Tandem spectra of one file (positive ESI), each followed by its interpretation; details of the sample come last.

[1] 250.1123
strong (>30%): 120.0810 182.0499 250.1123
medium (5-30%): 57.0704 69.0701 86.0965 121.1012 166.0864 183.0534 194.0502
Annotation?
C11H16N5S+; most likely C11H15N5S as [M+H]+. No structure assigned. Class: Imidazopyrimidines. Observed at 223 s.
Structure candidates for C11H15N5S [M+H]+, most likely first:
  N-(3-methylbut-2-enyl)-2-methylsulfanyl-7H-purin-6-amine, CSc1nc(NCC=C(C)C)c2[nH]cnc2n1 (48%)
  none of these (52%)
Annotated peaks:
  m/z 250.1123 C11H16N5S+ precursor
  m/z 194.0502 C7H8N5S+ loss of C4H8
  m/z 182.0499 C6H8N5S+ loss of C5H8
  m/z 120.0810 C8H10N+
  m/z 86.0965 C5H12N+
  m/z 69.0701 C5H9+
  m/z 57.0704 C4H9+

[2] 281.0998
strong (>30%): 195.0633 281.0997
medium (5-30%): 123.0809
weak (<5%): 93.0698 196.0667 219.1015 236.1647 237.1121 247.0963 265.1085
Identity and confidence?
Ion formula probably C12H18NaO6+. Observed at 224 s.
Annotated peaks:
  m/z 281.0997 C12H18NaO6+ precursor
  m/z 195.0633 C8H12NaO4+ loss of C4H6O2
  m/z 123.0809 C8H11O+
  m/z 93.0698 C7H9+

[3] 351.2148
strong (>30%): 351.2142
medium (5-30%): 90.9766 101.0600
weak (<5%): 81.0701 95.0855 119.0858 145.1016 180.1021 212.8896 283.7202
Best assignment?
C18H32NaO5+; most likely C18H32O5 as [M+Na]+. No structure assigned. A better scan would help confirm this. Observed at 224 s.
Annotated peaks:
  m/z 351.2142 C18H32NaO5+ precursor
  m/z 145.1016 C11H13+
  m/z 119.0858 C9H11+
  m/z 101.0600 C5H9O2+
  m/z 95.0855 C7H11+
  m/z 81.0701 C6H9+

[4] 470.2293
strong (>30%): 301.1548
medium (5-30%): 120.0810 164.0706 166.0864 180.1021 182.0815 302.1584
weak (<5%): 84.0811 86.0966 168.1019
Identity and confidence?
Low-mass fragments fit 120.0810 C8H10N+. Tentative formulas, best first: C25H32N3O6+ (89% of fragment height). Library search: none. Observed at 225 s.

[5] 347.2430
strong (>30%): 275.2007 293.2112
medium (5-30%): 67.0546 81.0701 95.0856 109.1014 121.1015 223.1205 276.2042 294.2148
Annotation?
C18H35O6+; most likely C18H34O6 as [M+H]+. No structure assigned. Class: Fatty Acyls. Observed at 226 s.
Structure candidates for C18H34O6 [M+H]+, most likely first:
  Phloionic acid, O=C(O)CCCCCCCC(O)C(O)CCCCCCCC(=O)O (30%)
  none of these (70%)
Annotated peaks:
  m/z 293.2112 C18H29O3+ loss of 3 H2O
  m/z 275.2007 C18H27O2+ loss of H8O4
  m/z 121.1015 C9H13+
  m/z 109.1014 C8H13+
  m/z 95.0856 C7H11+
  m/z 81.0701 C6H9+
  m/z 67.0546 C5H7+

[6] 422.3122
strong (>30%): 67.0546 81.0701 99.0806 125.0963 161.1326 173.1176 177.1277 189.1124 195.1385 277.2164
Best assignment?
Likely the lipid MG 18:1;O3 (C21H40O7, [M+NH4]+). Observed at 226 s.
Annotated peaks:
  m/z 277.2164 C18H29O2+
  m/z 195.1385 C12H19O2+
  m/z 189.1124 C9H17O4+
  m/z 177.1277 C12H17O+
  m/z 173.1176 C9H17O3+
  m/z 161.1326 C12H17+
  m/z 125.0963 C8H13O+
  m/z 99.0806 C6H11O+
  m/z 81.0701 C6H9+
  m/z 67.0546 C5H7+

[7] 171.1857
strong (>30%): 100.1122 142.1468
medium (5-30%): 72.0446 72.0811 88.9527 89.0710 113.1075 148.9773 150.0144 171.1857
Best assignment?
C10H23N2+; most likely C10H22N2 as [M+H]+. No structure assigned. Observed at 227 s.
Annotated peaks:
  m/z 171.1857 C10H23N2+ precursor
  m/z 113.1075 C6H13N2+ loss of C4H10
  m/z 100.1122 C6H14N+ loss of C4H9N
  m/z 72.0811 C4H10N+ loss of C6H13N

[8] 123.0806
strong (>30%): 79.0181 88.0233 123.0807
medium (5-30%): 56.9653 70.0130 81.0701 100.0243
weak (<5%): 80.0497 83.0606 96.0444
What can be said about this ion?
C8H11O+; most likely C8H10O as [M+H]+. No structure assigned. Observed at 227 s.
